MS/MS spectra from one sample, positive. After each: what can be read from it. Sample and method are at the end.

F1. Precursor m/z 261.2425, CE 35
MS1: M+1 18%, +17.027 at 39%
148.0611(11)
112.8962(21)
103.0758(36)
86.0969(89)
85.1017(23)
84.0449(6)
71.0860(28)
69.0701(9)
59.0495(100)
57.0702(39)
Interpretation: No confident formula. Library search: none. Retention 6.0 min.

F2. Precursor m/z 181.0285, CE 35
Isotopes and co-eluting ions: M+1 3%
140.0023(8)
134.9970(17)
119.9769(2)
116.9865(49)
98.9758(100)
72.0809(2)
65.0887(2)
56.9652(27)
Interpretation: Likely inorganic or metal-containing ion. Estimated probability 0.80. Retention 6.0 min.

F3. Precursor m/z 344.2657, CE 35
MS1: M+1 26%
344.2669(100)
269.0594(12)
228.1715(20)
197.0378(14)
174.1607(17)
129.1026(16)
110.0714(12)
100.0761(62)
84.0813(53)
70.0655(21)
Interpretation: No confident formula. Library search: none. Retention 6.0 min.

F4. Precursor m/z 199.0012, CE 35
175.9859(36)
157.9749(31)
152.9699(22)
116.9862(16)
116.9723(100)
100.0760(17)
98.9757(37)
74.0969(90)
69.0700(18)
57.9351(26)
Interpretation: Likely inorganic or metal-containing ion. Estimated probability 0.80. The spectrum may be mixed. Retention 6.2 min.

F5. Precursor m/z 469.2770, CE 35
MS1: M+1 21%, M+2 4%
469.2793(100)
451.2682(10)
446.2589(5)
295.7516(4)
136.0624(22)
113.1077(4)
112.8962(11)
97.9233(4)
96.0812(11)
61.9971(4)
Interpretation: Tentatively O=C(O)CCCCCNc1nc(NCCCCCC(=O)O)nc(NCCCCCC(=O)O)n1 (C21H36N6O6, [M+H]+). This scan alone may not settle the call. Estimated probability 0.65. Retention 6.0 min.
Chance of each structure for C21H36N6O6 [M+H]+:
O=C(O)CCCCCNc1nc(NCCCCCC(=O)O)nc(NCCCCCC(=O)O)n1 0.65
not listed 0.35
Peak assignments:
96.0812 C6H10N+
113.1077 C6H13N2+
136.0624 C5H6N5+
451.2682 C21H35N6O5+
469.2793 C21H37N6O6+ (precursor)

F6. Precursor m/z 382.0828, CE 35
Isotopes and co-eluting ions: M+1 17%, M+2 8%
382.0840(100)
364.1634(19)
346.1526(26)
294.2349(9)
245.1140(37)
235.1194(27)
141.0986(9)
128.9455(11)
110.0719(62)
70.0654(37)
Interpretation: No confident formula. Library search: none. Retention 6.2 min.

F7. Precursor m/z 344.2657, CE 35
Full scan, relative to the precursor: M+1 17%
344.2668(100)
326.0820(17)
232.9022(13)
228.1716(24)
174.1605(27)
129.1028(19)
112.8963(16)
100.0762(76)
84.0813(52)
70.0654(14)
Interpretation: No confident formula. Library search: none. Retention 5.9 min.

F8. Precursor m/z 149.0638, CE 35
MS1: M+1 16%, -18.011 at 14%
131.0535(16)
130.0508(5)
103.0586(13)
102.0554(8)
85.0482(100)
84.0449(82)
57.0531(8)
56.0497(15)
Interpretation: The ion is C5H10NO4+. The selected precursor is its M+1 isotope peak. Retention 6.2 min.

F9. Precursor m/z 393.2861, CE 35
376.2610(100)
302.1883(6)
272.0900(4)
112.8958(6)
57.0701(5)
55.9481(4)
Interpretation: Tentatively CC(C)(C)C(=O)Nc1cc(NC(=O)C(C)(C)C)cc(NC(=O)C(C)(C)C)c1 or a related isomer (C21H33N3O3, [M+NH4]+). Class: Benzene and substituted derivatives. Estimated probability 0.51. The spectrum may be mixed. Retention 6.0 min.
Chance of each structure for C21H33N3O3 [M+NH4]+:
CC(C)(C)C(=O)Nc1cc(NC(=O)C(C)(C)C)cc(NC(=O)C(C)(C)C)c1 0.36
not listed 0.64
Peak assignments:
57.0701 C4H9+
376.2610 C21H34N3O3+

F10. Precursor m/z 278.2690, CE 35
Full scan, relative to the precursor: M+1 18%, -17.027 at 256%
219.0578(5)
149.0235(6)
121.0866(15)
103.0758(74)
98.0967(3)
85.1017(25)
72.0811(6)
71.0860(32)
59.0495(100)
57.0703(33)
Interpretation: Tentatively 1-[2-(2-methoxyethoxy)ethoxy]decane, CCCCCCCCCCOCCOCCOC or a related isomer (C15H32O3, [M+NH4]+). Estimated probability 0.52. Retention 6.0 min.
Chance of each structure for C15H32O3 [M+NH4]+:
1-[2-(2-methoxyethoxy)ethoxy]decane, CCCCCCCCCCOCCOCCOC 0.52
2-(1-decoxypropan-2-yloxy)ethanol, CCCCCCCCCCOCC(C)OCCO 0.04
not listed 0.44
Peak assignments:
57.0703 C4H9+
59.0495 C3H7O+
71.0860 C5H11+
85.1017 C6H13+
103.0758 C5H11O2+
121.0866 C5H13O3+

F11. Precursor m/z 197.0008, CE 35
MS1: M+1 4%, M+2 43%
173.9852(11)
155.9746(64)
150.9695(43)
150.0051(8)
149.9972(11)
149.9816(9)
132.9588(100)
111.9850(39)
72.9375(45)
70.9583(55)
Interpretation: Likely inorganic or metal-containing ion. Estimated probability 0.80. Retention 5.9 min.

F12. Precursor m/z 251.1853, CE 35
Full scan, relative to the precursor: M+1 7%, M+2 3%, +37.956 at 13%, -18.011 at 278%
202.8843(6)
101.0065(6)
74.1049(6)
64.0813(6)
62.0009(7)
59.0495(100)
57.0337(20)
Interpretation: Tentatively Tetrapropylene glycol, CC(O)COC(C)COC(C)COC(C)CO (C12H26O5, [M+H]+). Estimated probability 0.69. Retention 6.0 min.
Chance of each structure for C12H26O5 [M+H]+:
Tetrapropylene glycol, CC(O)COC(C)COC(C)COC(C)CO 0.69
not listed 0.31
Peak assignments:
57.0337 C3H5O+
59.0495 C3H7O+

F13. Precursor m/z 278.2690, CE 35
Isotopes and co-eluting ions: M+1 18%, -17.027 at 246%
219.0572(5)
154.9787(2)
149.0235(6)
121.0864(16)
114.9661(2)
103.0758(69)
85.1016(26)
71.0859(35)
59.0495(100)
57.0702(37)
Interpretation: Tentatively 1-[2-(2-methoxyethoxy)ethoxy]decane, CCCCCCCCCCOCCOCCOC or a related isomer (C15H32O3, [M+NH4]+). Estimated probability 0.52. Retention 5.9 min.
Chance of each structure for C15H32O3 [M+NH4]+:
1-[2-(2-methoxyethoxy)ethoxy]decane, CCCCCCCCCCOCCOCCOC 0.52
2-(1-decoxypropan-2-yloxy)ethanol, CCCCCCCCCCOCC(C)OCCO 0.04
not listed 0.44
Peak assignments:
57.0702 C4H9+
59.0495 C3H7O+
71.0859 C5H11+
85.1016 C6H13+
103.0758 C5H11O2+
121.0864 C5H13O3+

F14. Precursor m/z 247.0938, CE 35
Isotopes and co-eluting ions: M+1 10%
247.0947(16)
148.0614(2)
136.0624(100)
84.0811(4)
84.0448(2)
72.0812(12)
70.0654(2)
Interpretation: The ion is C10H11N6O2+. This scan alone may not settle the call. Estimated probability 0.93. Retention 6.1 min.
Chance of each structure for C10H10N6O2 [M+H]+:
Nc1ncnc2c1ncn2C1CCC(=O)NC1=O (in silico) 0.07
O=C1CCC(C(=O)Nc2ncnc3nc[nH]c23)N1 (in silico) 0.05
not listed 0.88
Peak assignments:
136.0624 C5H6N5+
247.0947 C10H11N6O2+ (precursor)

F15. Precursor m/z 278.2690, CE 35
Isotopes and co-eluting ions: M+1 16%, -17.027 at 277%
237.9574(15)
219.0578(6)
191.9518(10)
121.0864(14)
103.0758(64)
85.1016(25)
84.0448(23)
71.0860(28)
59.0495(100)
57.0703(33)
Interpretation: Tentatively 1-[2-(2-methoxyethoxy)ethoxy]decane, CCCCCCCCCCOCCOCCOC or a related isomer (C15H32O3, [M+NH4]+). Estimated probability 0.50. Retention 6.1 min.
Chance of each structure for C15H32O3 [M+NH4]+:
1-[2-(2-methoxyethoxy)ethoxy]decane, CCCCCCCCCCOCCOCCOC 0.50
2-(1-decoxypropan-2-yloxy)ethanol, CCCCCCCCCCOCC(C)OCCO 0.04
not listed 0.46
Peak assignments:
57.0703 C4H9+
59.0495 C3H7O+
71.0860 C5H11+
85.1016 C6H13+
103.0758 C5H11O2+
121.0864 C5H13O3+

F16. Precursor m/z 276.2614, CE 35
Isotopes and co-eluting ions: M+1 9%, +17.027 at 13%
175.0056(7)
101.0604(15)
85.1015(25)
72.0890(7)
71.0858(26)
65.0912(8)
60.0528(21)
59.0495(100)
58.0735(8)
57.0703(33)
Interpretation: Ion C16H35O3+, likely [M+H]+ of C16H34O3; structure open. The selected precursor is its M+1 isotope peak. Estimated probability 0.91. Retention 5.9 min.

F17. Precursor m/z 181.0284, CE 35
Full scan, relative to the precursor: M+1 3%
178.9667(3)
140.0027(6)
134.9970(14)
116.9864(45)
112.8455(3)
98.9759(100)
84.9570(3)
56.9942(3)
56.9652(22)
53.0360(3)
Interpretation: Likely inorganic or metal-containing ion. Estimated probability 0.80. Retention 6.1 min.

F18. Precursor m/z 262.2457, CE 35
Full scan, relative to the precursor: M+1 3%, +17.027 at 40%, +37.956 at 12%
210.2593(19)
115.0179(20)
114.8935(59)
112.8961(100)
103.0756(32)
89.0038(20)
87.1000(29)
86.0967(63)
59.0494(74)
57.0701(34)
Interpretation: No confident formula. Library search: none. Retention 6.0 min.

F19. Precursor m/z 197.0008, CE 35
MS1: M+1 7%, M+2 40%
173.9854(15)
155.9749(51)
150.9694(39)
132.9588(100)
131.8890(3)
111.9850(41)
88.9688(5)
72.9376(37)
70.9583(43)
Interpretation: Likely inorganic or metal-containing ion. Estimated probability 0.80. Retention 6.1 min.

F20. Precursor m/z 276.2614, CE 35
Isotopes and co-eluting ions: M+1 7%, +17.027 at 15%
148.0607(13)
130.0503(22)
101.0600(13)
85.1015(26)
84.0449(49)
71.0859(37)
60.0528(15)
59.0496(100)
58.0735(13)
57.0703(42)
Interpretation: Ion C16H35O3+, likely [M+H]+ of C16H34O3; structure open. The selected precursor is its M+1 isotope peak. Estimated probability 0.92. Retention 6.2 min.

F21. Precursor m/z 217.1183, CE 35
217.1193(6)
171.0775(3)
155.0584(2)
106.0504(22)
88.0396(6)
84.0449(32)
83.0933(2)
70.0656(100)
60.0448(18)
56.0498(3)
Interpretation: Tentatively prolylthreonine, CC(O)C(NC(=O)C1CCCN1)C(=O)O or a related isomer (C9H16N2O4, [M+H]+). Class: Carboxylic acids and derivatives. Estimated probability 0.67. The spectrum may be mixed. Retention 6.2 min.
Chance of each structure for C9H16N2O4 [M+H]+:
prolylthreonine, CC(O)C(NC(=O)C1CCCN1)C(=O)O 0.67
CC(CO)(NC(=O)C1CCCN1)C(=O)O 0.03
not listed 0.30
Peak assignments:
60.0448 C2H6NO+
70.0656 C4H8N+
84.0449 C4H6NO+
88.0396 C3H6NO2+
106.0504 C3H8NO3+
217.1193 C9H17N2O4+ (precursor)

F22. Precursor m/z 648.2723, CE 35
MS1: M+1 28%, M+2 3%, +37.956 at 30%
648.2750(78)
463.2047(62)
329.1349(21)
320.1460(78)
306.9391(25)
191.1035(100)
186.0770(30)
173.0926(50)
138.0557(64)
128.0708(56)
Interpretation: Ion C26H42N5O14+, likely [M+H]+ of C26H41N5O14; structure open. Estimated probability 0.76. Retention 6.2 min.
Chance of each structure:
CC(=O)NC1C2OCC(O2)C(O)C1OC(C)C(=O)NC(C)C(=O)NC(CCC(=O)NC(CCCC(N)C(=O)O)C(=O)O)C(=O)O as [M+H]+ 0.21
CC(=O)NC1C(O)OC(CO)C(O)C1OC(C)C(=O)NC(C)C(=O)NC(CCC(=O)NC(CCCC(N)C(=O)O)C(=O)O)C(=O)O as [M+H-H2O]+ 0.13
not listed 0.66
Peak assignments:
128.0708 C6H10NO2+
138.0557 C7H8NO2+
173.0926 C7H13N2O3+
186.0770 C8H12NO4+
191.1035 C7H15N2O4+
648.2750 C26H42N5O14+ (precursor)

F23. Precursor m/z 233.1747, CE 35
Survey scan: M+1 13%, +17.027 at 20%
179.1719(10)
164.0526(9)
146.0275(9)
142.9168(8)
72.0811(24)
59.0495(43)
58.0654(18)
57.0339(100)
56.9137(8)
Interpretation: The ion is C12H25O4+. This scan alone may not settle the call. Estimated probability 0.95. Retention 6.1 min.
Chance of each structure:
3-[3-(3-prop-2-enoxypropoxy)propoxy]propan-1-ol, C=CCOCCCOCCCOCCCO as [M+H]+ 0.06
Tetrapropylene glycol, CC(O)COC(C)COC(C)COC(C)CO as [M+H-H2O]+ 0.06
CC=COC(C)COCC(C)OCC(C)O as [M+H]+ (in silico) 0.04
not listed 0.84
Peak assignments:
57.0339 C3H5O+
59.0495 C3H7O+

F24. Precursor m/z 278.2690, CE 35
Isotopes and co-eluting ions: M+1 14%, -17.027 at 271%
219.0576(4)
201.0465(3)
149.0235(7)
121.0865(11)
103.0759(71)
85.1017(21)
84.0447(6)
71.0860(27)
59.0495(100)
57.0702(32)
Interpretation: Tentatively 1-[2-(2-methoxyethoxy)ethoxy]decane, CCCCCCCCCCOCCOCCOC or a related isomer (C15H32O3, [M+NH4]+). Estimated probability 0.52. Retention 6.2 min.
Chance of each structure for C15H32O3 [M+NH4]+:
1-[2-(2-methoxyethoxy)ethoxy]decane, CCCCCCCCCCOCCOCCOC 0.52
2-(1-decoxypropan-2-yloxy)ethanol, CCCCCCCCCCOCC(C)OCCO 0.04
not listed 0.44
Peak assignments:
57.0702 C4H9+
59.0495 C3H7O+
71.0860 C5H11+
85.1017 C6H13+
103.0759 C5H11O2+
121.0865 C5H13O3+

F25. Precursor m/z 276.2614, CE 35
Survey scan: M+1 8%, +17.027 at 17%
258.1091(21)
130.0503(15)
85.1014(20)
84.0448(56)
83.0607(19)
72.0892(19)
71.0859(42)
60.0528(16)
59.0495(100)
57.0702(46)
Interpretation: Ion C16H35O3+, likely [M+H]+ of C16H34O3; structure open. The selected precursor is its M+1 isotope peak. Estimated probability 0.90. Retention 6.1 min.

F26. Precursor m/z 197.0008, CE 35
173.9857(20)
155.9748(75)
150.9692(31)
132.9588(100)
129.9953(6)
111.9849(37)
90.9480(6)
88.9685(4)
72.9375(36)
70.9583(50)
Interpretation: Likely inorganic or metal-containing ion. Estimated probability 0.80. Retention 6.2 min.

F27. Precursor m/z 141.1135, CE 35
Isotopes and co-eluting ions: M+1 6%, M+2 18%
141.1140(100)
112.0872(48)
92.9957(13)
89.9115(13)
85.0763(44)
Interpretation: Tentatively Methenamine, C1N2CN3CN1CN(C2)C3 or a related isomer (C6H12N4, [M+H]+). Estimated probability 0.64. Retention 6.0 min.
Chance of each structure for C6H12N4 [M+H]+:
Methenamine, C1N2CN3CN1CN(C2)C3 0.48
1,3,5,7-tetrazatricyclo[5.1.1.13,5]decane, C1N2CN1CN1CN(C1)C2 0.38
not listed 0.14
Peak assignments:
85.0763 C4H9N2+
112.0872 C5H10N3+
141.1140 C6H13N4+ (precursor)

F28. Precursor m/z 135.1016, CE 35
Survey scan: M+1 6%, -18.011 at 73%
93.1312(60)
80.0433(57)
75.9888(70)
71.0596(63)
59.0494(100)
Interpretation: Ion C6H15O3+, likely [M+H]+ of C6H14O3; structure open. Some main peaks are unassigned, so the spectrum may be mixed. Retention 6.1 min.

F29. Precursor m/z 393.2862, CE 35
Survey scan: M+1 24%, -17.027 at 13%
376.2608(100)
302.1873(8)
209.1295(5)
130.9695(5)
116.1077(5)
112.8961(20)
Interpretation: Tentatively CC(C)(C)C(=O)Nc1cc(NC(=O)C(C)(C)C)cc(NC(=O)C(C)(C)C)c1 or a related isomer (C21H33N3O3, [M+NH4]+). Class: Benzene and substituted derivatives. Estimated probability 0.51. Retention 5.9 min.
Chance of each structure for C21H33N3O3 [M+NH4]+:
CC(C)(C)C(=O)Nc1cc(NC(=O)C(C)(C)C)cc(NC(=O)C(C)(C)C)c1 0.36
not listed 0.64
Peak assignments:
116.1077 C6H14NO+
209.1295 C11H17N2O2+
376.2608 C21H34N3O3+

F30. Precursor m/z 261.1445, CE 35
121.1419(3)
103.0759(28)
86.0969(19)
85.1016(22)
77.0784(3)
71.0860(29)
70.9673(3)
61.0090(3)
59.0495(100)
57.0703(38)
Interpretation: Ion C11H21N2O5+, likely [M+H]+ of C11H20N2O5; structure open. Estimated probability 0.88. The spectrum may be mixed. Retention 6.1 min.
Chance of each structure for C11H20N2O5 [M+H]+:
Isoleucylglutamate, CCC(C)C(N)C(=O)NC(CCC(=O)O)C(=O)O 0.15
Leu-Glu, CC(C)CC(N)C(=O)NC(CCC(=O)O)C(=O)O 0.14
not listed 0.71
Peak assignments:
57.0703 C4H9+
59.0495 C3H7O+
71.0860 C5H11+
85.1016 C6H13+
86.0969 C5H12N+
103.0759 C5H11O2+

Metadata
Organism or sample type: Vibrio cholerae
Instrument: Thermo Fusion Orbitrap
Study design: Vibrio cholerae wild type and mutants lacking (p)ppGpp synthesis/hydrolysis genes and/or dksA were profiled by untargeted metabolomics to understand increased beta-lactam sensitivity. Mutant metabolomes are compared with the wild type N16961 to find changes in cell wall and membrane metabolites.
Material: bacterial cells
Strain: N16961 background
Method: hilic pos
Run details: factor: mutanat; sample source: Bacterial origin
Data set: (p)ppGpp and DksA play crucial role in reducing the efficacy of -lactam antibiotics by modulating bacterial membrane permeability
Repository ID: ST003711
